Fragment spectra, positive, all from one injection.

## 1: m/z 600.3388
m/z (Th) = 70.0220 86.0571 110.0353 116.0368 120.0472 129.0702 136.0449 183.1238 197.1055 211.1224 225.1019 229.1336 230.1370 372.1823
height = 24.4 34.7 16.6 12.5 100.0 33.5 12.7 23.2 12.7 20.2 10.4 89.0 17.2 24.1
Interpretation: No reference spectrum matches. No confident formula. tR 219 s.

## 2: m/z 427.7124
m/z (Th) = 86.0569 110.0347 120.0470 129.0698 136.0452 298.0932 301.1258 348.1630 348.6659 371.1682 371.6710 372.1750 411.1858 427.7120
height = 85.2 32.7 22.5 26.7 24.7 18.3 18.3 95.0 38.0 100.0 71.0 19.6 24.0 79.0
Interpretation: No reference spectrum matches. No confident formula. By mass alone: 110.0347 C4H4N3O+. tR 236 s.

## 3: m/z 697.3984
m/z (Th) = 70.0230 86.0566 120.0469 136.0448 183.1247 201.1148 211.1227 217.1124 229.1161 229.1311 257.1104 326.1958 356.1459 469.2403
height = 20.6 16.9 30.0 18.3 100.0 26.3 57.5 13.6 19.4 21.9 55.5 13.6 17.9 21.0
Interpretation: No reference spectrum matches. No confident formula. tR 223 s.

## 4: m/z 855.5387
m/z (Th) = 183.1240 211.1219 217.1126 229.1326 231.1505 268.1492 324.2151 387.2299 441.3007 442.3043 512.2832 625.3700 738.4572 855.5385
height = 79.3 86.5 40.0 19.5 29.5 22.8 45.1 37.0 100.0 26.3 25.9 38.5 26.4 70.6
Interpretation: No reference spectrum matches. No confident formula. tR 222 s.

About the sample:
Organism or sample type: Paenibacillus
Acquired on: impact HD
Preparation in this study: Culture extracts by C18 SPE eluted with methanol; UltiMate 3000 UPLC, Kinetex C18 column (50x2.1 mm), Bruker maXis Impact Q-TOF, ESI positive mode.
Sample metadata: time: 96 h; material: bacterial culture extract; medium: Nutrient Broth; treatment: coffee extract
Study: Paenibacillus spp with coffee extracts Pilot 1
